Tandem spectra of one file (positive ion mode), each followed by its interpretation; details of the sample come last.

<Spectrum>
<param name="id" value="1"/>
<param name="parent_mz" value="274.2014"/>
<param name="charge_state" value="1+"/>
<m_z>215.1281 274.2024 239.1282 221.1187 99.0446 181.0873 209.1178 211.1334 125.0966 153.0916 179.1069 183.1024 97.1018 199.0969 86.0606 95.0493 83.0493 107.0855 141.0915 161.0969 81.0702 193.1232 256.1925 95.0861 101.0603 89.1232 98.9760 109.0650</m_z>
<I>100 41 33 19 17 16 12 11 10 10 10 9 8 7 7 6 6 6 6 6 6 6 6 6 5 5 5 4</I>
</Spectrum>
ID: C14H28NO4+; most likely C14H28NO4 as [M]+. No structure assigned. Eluted at 2.5 min.
Fragment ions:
274.2024 C14H28NO4+ precursor
215.1281 C11H19O4+ (loss of C3H9N)
211.1334 C12H19O3+ (loss of C2H9NO)
193.1232 C12H17O2+ (loss of C2H11NO2)
179.1069 C11H15O2+ (loss of C3H13NO2)
161.0969 C11H13O+
141.0915 C8H13O2+
125.0966 C8H13O+
109.0650 C7H9O+
107.0855 C8H11+
101.0603 C5H9O2+
99.0446 C5H7O2+
97.1018 C7H13+
95.0861 C7H11+
95.0493 C6H7O+
86.0606 C4H8NO+
83.0493 C5H7O+
81.0702 C6H9+
Ranked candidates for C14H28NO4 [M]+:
0.15 2-(8-carboxyoctanoyloxy)ethyl-trimethylazanium, C[N+](C)(C)CCOC(=O)CCCCCCCC(=O)O (in silico)
0.03 2-(8-methoxy-8-oxooctanoyl)oxyethyl-trimethylazanium, COC(=O)CCCCCCC(=O)OCC[N+](C)(C)C
0.82 other

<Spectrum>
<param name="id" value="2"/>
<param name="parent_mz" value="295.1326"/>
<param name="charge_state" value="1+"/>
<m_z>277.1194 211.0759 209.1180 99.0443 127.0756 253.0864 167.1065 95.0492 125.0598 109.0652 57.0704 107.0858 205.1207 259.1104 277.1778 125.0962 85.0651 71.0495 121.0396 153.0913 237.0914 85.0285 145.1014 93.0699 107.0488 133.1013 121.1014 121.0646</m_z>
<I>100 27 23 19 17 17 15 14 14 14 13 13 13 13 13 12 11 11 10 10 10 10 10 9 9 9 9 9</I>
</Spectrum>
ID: C19H19O3+; most likely C19H18O3 as [M+H]+. No structure assigned. This scan alone may not settle the call. Eluted at 2.6 min.
Fragment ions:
253.0864 C16H13O3+ (loss of C3H6)
237.0914 C16H13O2+ (loss of C3H6O)
211.0759 C14H11O2+ (loss of C5H8O)
153.0913 C9H13O2+
145.1014 C11H13+
133.1013 C10H13+
127.0756 C7H11O2+
125.0962 C8H13O+
125.0598 C7H9O2+
121.1014 C9H13+
121.0646 C8H9O+
109.0652 C7H9O+
107.0858 C8H11+
107.0488 C7H7O+
99.0443 C5H7O2+
95.0492 C6H7O+
93.0699 C7H9+
85.0651 C5H9O+
85.0285 C4H5O2+
71.0495 C4H7O+
57.0704 C4H9+

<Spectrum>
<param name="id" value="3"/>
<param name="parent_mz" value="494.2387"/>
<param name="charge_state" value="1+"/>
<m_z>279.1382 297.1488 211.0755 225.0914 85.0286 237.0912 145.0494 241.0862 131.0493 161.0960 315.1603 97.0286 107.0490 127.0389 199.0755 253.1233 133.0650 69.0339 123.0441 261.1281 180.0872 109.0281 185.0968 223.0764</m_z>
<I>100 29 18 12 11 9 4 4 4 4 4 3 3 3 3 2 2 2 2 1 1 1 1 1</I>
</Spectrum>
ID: C25H36NO9+; most likely C25H32O9 as [M+NH4]+. No structure assigned. Some main peaks are unassigned, so the spectrum may be mixed. Eluted at 2.6 min.

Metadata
Organism or sample type: Homo sapiens
Mass spectrometer: Q Exactive
Sample metadata: material: skin swab
Data set: Pharm vs Control Skin study
Keywords: Skin, Metabolomics, Drugs
